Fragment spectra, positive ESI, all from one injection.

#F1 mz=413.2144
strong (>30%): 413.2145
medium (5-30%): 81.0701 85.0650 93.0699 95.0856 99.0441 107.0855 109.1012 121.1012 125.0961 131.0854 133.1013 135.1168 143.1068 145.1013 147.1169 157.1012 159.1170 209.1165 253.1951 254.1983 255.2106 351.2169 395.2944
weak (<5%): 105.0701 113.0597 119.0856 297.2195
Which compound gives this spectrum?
C19H34NaO8+; most likely C19H34O8 as [M+Na]+. No structure assigned. This scan alone may not settle the call. Retention 170 s.
Fragment ions: m/z 81.0701 C6H9+ | m/z 85.0650 C5H9O+ | m/z 93.0699 C7H9+ | m/z 95.0856 C7H11+ | m/z 99.0441 C5H7O2+ | m/z 105.0701 C8H9+ | m/z 107.0855 C8H11+ | m/z 109.1012 C8H13+ | m/z 113.0597 C6H9O2+ | m/z 119.0856 C9H11+ | m/z 121.1012 C9H13+ | m/z 125.0961 C8H13O+ | m/z 131.0854 C10H11+ | m/z 133.1013 C10H13+ | m/z 135.1168 C10H15+ | m/z 143.1068 C8H15O2+ | m/z 145.1013 C11H13+ | m/z 147.1169 C11H15+ | m/z 157.1012 C12H13+ | m/z 159.1170 C12H15+ | m/z 209.1165 C12H17O3+ | m/z 413.2145 C19H34NaO8+ (precursor)

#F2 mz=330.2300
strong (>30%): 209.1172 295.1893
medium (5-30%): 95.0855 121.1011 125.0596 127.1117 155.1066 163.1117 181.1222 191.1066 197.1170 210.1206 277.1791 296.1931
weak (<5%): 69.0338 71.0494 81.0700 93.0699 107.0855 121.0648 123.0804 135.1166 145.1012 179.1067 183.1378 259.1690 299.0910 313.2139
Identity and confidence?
C17H32NO5+; most likely C17H28O5 as [M+NH4]+. No structure assigned. Some main peaks are unassigned, so the spectrum may be mixed. Retention 167 s.

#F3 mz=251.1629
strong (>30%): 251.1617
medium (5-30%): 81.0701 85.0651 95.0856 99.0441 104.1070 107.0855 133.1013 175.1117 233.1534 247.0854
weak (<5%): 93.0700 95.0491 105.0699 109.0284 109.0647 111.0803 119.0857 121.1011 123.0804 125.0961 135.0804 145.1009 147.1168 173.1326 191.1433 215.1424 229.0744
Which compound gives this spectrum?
Neutral losses: H2O to 233.1534, 2 H2O to 215.1424. By mass alone: 173.1326 C13H17+, 147.1168 C11H15+, 145.1009 C11H13+, 133.1013 C10H13+, 121.1011 C9H13+, 119.0857 C9H11+, 107.0855 C8H11+, 105.0699 C8H9+, 104.1070 C5H14NO+, 95.0856 C7H11+, 93.0700 C7H9+, 85.0651 C5H9O+, 81.0701 C6H9+. Possible markers: 104.1070 (choline). Retention 169 s.

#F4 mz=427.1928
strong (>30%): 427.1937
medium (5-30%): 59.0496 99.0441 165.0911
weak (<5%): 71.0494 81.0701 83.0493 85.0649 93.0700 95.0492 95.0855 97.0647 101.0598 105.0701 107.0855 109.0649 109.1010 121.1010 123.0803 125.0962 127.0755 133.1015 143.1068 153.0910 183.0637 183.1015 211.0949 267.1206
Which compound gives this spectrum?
C19H32NaO9+; most likely C19H32O9 as [M+Na]+. No structure assigned. This scan alone may not settle the call. Retention 167 s.
Fragment ions: m/z 59.0496 C3H7O+ | m/z 71.0494 C4H7O+ | m/z 81.0701 C6H9+ | m/z 83.0493 C5H7O+ | m/z 85.0649 C5H9O+ | m/z 93.0700 C7H9+ | m/z 95.0492 C6H7O+ | m/z 95.0855 C7H11+ | m/z 97.0647 C6H9O+ | m/z 99.0441 C5H7O2+ | m/z 101.0598 C5H9O2+ | m/z 105.0701 C8H9+ | m/z 107.0855 C8H11+ | m/z 109.0649 C7H9O+ | m/z 109.1010 C8H13+ | m/z 121.1010 C9H13+ | m/z 123.0803 C8H11O+ | m/z 125.0962 C8H13O+ | m/z 127.0755 C7H11O2+ | m/z 133.1015 C10H13+ | m/z 143.1068 C8H15O2+ | m/z 153.0910 C9H13O2+ | m/z 165.0911 C10H13O2+ | m/z 183.0637 C7H12NaO4+ | m/z 183.1015 C10H15O3+ | m/z 211.0949 C9H16NaO4+ | m/z 267.1206 C12H20NaO5+ | m/z 427.1937 C19H32NaO9+ (precursor)

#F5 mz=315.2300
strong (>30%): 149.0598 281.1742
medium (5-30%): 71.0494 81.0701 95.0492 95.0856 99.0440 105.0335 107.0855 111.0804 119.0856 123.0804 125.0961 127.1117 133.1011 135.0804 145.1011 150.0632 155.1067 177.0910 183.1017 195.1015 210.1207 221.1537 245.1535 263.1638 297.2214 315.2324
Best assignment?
Tentative composition C21H31O2+. This scan alone may not settle the call. Retention 167 s.
Structure candidates for C21H30O2 [M+H]+, most likely first: 7-Dehydropregnenolone, CC(=O)C1CCC2C3=CC=C4CC(O)CCC4(C)C3CCC12C (0.22) | none of these (0.78)
Fragment ions: m/z 71.0494 C4H7O+ | m/z 81.0701 C6H9+ | m/z 95.0492 C6H7O+ | m/z 95.0856 C7H11+ | m/z 99.0440 C5H7O2+ | m/z 105.0335 C7H5O+ | m/z 107.0855 C8H11+ | m/z 111.0804 C7H11O+ | m/z 119.0856 C9H11+ | m/z 123.0804 C8H11O+ | m/z 125.0961 C8H13O+ | m/z 127.1117 C8H15O+ | m/z 133.1011 C10H13+ | m/z 135.0804 C9H11O+ | m/z 145.1011 C11H13+ | m/z 149.0598 C9H9O2+ | m/z 155.1067 C9H15O2+ | m/z 177.0910 C11H13O2+ | m/z 221.1537 C14H21O2+ | m/z 245.1535 C16H21O2+ | m/z 297.2214 C21H29O+ | m/z 315.2324 C21H31O2+ (precursor)

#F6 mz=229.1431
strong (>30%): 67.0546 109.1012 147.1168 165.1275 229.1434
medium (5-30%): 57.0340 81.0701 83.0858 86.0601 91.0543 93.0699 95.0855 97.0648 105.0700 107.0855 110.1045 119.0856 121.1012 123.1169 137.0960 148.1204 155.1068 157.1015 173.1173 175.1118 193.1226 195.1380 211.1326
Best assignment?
Tentatively the lipid FA 12:2;O2 (C12H20O4, [M+H]+). Retention 169 s.
Fragment ions: m/z 57.0340 C3H5O+ | m/z 67.0546 C5H7+ | m/z 81.0701 C6H9+ | m/z 83.0858 C6H11+ | m/z 91.0543 C7H7+ | m/z 93.0699 C7H9+ | m/z 95.0855 C7H11+ | m/z 97.0648 C6H9O+ | m/z 105.0700 C8H9+ | m/z 107.0855 C8H11+ | m/z 109.1012 C8H13+ | m/z 119.0856 C9H11+ | m/z 121.1012 C9H13+ | m/z 123.1169 C9H15+ | m/z 137.0960 C9H13O+ | m/z 147.1168 C11H15+ | m/z 155.1068 C9H15O2+ | m/z 157.1015 C12H13+ | m/z 165.1275 C11H17O+ | m/z 173.1173 C9H17O3+ | m/z 175.1118 C12H15O+ | m/z 193.1226 C12H17O2+ | m/z 211.1326 C12H19O3+ | m/z 229.1434 C12H21O4+ (precursor)

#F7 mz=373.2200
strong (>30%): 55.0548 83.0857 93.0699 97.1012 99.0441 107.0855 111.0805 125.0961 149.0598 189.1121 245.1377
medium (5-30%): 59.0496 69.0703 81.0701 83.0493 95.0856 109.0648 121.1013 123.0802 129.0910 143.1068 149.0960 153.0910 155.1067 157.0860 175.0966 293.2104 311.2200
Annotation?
Tentative composition C19H33O7+. Retention 171 s.
Fragment ions: m/z 55.0548 C4H7+ | m/z 59.0496 C3H7O+ | m/z 69.0703 C5H9+ | m/z 81.0701 C6H9+ | m/z 83.0493 C5H7O+ | m/z 83.0857 C6H11+ | m/z 93.0699 C7H9+ | m/z 95.0856 C7H11+ | m/z 97.1012 C7H13+ | m/z 99.0441 C5H7O2+ | m/z 107.0855 C8H11+ | m/z 109.0648 C7H9O+ | m/z 111.0805 C7H11O+ | m/z 121.1013 C9H13+ | m/z 123.0802 C8H11O+ | m/z 125.0961 C8H13O+ | m/z 129.0910 C7H13O2+ | m/z 143.1068 C8H15O2+ | m/z 149.0598 C9H9O2+ | m/z 149.0960 C10H13O+ | m/z 153.0910 C9H13O2+ | m/z 155.1067 C9H15O2+ | m/z 157.0860 C8H13O3+ | m/z 175.0966 C8H15O4+ | m/z 189.1121 C9H17O4+ | m/z 245.1377 C12H21O5+ | m/z 293.2104 C18H29O3+ | m/z 311.2200 C18H31O4+

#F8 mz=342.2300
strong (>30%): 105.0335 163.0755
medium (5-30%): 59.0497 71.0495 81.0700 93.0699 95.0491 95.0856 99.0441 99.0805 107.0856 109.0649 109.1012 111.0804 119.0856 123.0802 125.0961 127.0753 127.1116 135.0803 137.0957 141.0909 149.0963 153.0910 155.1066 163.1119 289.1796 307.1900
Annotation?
By mass alone: 119.0856 C9H11+, 109.1012 C8H13+, 107.0856 C8H11+, 95.0856 C7H11+, 93.0699 C7H9+, 81.0700 C6H9+, 71.0495 C4H7O+, 59.0497 C3H7O+. Retention 169 s.

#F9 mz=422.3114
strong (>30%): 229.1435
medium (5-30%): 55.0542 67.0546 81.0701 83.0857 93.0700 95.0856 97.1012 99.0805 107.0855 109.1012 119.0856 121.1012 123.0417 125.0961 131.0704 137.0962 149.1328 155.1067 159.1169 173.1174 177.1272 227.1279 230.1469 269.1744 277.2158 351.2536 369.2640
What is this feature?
Likely the lipid MG 18:1;O3 (C21H40O7, [M+NH4]+). Retention 171 s.
Fragment ions: m/z 55.0542 C4H7+ | m/z 67.0546 C5H7+ | m/z 81.0701 C6H9+ | m/z 83.0857 C6H11+ | m/z 93.0700 C7H9+ | m/z 95.0856 C7H11+ | m/z 97.1012 C7H13+ | m/z 99.0805 C6H11O+ | m/z 107.0855 C8H11+ | m/z 109.1012 C8H13+ | m/z 119.0856 C9H11+ | m/z 121.1012 C9H13+ | m/z 125.0961 C8H13O+ | m/z 131.0704 C6H11O3+ | m/z 137.0962 C9H13O+ | m/z 149.1328 C11H17+ | m/z 155.1067 C9H15O2+ | m/z 159.1169 C12H15+ | m/z 173.1174 C9H17O3+ | m/z 177.1272 C12H17O+ | m/z 227.1279 C12H19O4+ | m/z 229.1435 C12H21O4+ | m/z 277.2158 C18H29O2+ | m/z 351.2536 C21H35O4+ | m/z 369.2640 C21H37O5+

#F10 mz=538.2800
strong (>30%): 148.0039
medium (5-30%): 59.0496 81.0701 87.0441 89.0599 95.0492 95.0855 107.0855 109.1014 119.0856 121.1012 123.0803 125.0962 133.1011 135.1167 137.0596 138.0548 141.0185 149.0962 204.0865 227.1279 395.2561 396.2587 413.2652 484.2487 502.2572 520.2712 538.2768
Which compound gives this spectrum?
Tentative composition C26H45NNaO7S+. Class: Steroids and steroid derivatives. Retention 168 s.
Fragment ions: m/z 59.0496 C3H7O+ | m/z 81.0701 C6H9+ | m/z 87.0441 C4H7O2+ | m/z 95.0492 C6H7O+ | m/z 95.0855 C7H11+ | m/z 107.0855 C8H11+ | m/z 109.1014 C8H13+ | m/z 119.0856 C9H11+ | m/z 121.1012 C9H13+ | m/z 123.0803 C8H11O+ | m/z 125.0962 C8H13O+ | m/z 133.1011 C10H13+ | m/z 135.1167 C10H15+ | m/z 137.0596 C8H9O2+ | m/z 138.0548 C7H8NO2+ | m/z 141.0185 C6H5O4+ | m/z 149.0962 C10H13O+ | m/z 204.0865 C8H14NO5+ | m/z 227.1279 C12H19O4+ | m/z 413.2652 C24H38NaO4+ | m/z 520.2712 C26H43NNaO6S+ | m/z 538.2768 C26H45NNaO7S+ (precursor)

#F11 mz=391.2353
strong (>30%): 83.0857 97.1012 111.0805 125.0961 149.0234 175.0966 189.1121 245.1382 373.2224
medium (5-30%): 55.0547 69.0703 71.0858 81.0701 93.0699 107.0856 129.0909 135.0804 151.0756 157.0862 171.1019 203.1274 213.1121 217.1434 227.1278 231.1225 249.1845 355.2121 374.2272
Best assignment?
Tentative composition C19H35O8+. Retention 170 s.
Fragment ions: m/z 55.0547 C4H7+ | m/z 69.0703 C5H9+ | m/z 71.0858 C5H11+ | m/z 81.0701 C6H9+ | m/z 83.0857 C6H11+ | m/z 93.0699 C7H9+ | m/z 97.1012 C7H13+ | m/z 107.0856 C8H11+ | m/z 111.0805 C7H11O+ | m/z 125.0961 C8H13O+ | m/z 129.0909 C7H13O2+ | m/z 135.0804 C9H11O+ | m/z 149.0234 C8H5O3+ | m/z 151.0756 C9H11O2+ | m/z 157.0862 C8H13O3+ | m/z 171.1019 C9H15O3+ | m/z 175.0966 C8H15O4+ | m/z 189.1121 C9H17O4+ | m/z 203.1274 C10H19O4+ | m/z 213.1121 C11H17O4+ | m/z 217.1434 C11H21O4+ | m/z 227.1278 C12H19O4+ | m/z 231.1225 C11H19O5+ | m/z 245.1382 C12H21O5+ | m/z 249.1845 C16H25O2+ | m/z 355.2121 C19H31O6+ | m/z 373.2224 C19H33O7+

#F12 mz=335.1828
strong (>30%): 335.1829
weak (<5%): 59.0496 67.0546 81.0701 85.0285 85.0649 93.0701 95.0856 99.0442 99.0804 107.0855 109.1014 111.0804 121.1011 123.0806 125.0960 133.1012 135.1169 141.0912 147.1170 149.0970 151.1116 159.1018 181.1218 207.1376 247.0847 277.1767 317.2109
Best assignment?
Tentative composition C17H28NaO5+. Retention 167 s.
Structure candidates for C17H28O5 [M+Na]+, most likely first: Arteether, CCOC1OC2OC3(C)CCC4C(C)CCC(C1C)C24OO3 (0.12) | none of these (0.88)
Fragment ions: m/z 59.0496 C3H7O+ | m/z 67.0546 C5H7+ | m/z 81.0701 C6H9+ | m/z 85.0285 C4H5O2+ | m/z 85.0649 C5H9O+ | m/z 93.0701 C7H9+ | m/z 95.0856 C7H11+ | m/z 99.0442 C5H7O2+ | m/z 99.0804 C6H11O+ | m/z 107.0855 C8H11+ | m/z 109.1014 C8H13+ | m/z 111.0804 C7H11O+ | m/z 121.1011 C9H13+ | m/z 123.0806 C8H11O+ | m/z 125.0960 C8H13O+ | m/z 133.1012 C10H13+ | m/z 135.1169 C10H15+ | m/z 141.0912 C8H13O2+ | m/z 147.1170 C11H15+ | m/z 149.0970 C10H13O+ | m/z 151.1116 C10H15O+ | m/z 159.1018 C8H15O3+ | m/z 181.1218 C11H17O2+ | m/z 207.1376 C13H19O2+ | m/z 277.1767 C15H26NaO3+ | m/z 335.1829 C17H28NaO5+ (precursor)

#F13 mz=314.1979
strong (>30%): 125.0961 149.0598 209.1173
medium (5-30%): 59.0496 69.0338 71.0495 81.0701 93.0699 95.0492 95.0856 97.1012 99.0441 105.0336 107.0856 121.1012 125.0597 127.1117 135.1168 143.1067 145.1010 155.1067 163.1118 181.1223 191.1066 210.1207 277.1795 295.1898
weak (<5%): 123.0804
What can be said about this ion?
Tentative composition C16H28NO5+. Another ion of the same compound would help confirm this. Retention 169 s.
Fragment ions: m/z 59.0496 C3H7O+ | m/z 69.0338 C4H5O+ | m/z 71.0495 C4H7O+ | m/z 81.0701 C6H9+ | m/z 93.0699 C7H9+ | m/z 95.0492 C6H7O+ | m/z 95.0856 C7H11+ | m/z 97.1012 C7H13+ | m/z 99.0441 C5H7O2+ | m/z 105.0336 C7H5O+ | m/z 107.0856 C8H11+ | m/z 121.1012 C9H13+ | m/z 123.0804 C8H11O+ | m/z 125.0597 C7H9O2+ | m/z 125.0961 C8H13O+ | m/z 127.1117 C8H15O+ | m/z 135.1168 C10H15+ | m/z 143.1067 C8H15O2+ | m/z 145.1010 C11H13+ | m/z 149.0598 C9H9O2+ | m/z 155.1067 C9H15O2+ | m/z 163.1118 C11H15O+ | m/z 181.1223 C11H17O2+ | m/z 209.1173 C12H17O3+

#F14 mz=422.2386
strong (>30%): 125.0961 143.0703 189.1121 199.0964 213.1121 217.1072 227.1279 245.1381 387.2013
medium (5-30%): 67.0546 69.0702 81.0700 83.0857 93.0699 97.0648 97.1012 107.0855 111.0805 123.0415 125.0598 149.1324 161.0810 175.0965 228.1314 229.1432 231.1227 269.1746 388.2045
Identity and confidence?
Tentative composition C19H36NO9+. Retention 168 s.
Fragment ions: m/z 67.0546 C5H7+ | m/z 69.0702 C5H9+ | m/z 81.0700 C6H9+ | m/z 83.0857 C6H11+ | m/z 93.0699 C7H9+ | m/z 97.0648 C6H9O+ | m/z 97.1012 C7H13+ | m/z 107.0855 C8H11+ | m/z 111.0805 C7H11O+ | m/z 125.0598 C7H9O2+ | m/z 125.0961 C8H13O+ | m/z 143.0703 C7H11O3+ | m/z 149.1324 C11H17+ | m/z 161.0810 C7H13O4+ | m/z 175.0965 C8H15O4+ | m/z 189.1121 C9H17O4+ | m/z 199.0964 C10H15O4+ | m/z 213.1121 C11H17O4+ | m/z 217.1072 C10H17O5+ | m/z 227.1279 C12H19O4+ | m/z 229.1432 C12H21O4+ | m/z 231.1227 C11H19O5+ | m/z 245.1381 C12H21O5+ | m/z 269.1746 C15H25O4+ | m/z 387.2013 C19H31O8+

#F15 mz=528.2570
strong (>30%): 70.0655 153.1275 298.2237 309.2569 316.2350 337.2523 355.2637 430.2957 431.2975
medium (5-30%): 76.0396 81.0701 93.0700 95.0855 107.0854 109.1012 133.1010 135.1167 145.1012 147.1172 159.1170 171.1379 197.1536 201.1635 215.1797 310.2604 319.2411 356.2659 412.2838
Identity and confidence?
By mass alone: 159.1170 C12H15+, 147.1172 C11H15+, 145.1012 C11H13+, 135.1167 C10H15+, 133.1010 C10H13+, 109.1012 C8H13+, 107.0854 C8H11+, 95.0855 C7H11+, 93.0700 C7H9+, 81.0701 C6H9+, 76.0396 C2H6NO2+, 70.0655 C4H8N+. Possible markers: 70.0655 (proline immonium). Retention 168 s.

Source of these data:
Source: Homo sapiens
Acquired on: Q Exactive
Study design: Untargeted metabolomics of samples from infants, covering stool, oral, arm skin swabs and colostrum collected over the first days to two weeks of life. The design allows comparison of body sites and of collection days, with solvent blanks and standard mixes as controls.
Material: feces
Extract: ethanol-water (9:1)
Time: day 6
Method: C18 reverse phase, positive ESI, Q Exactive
Tags: SEED, untargeted metabolomics, fecal
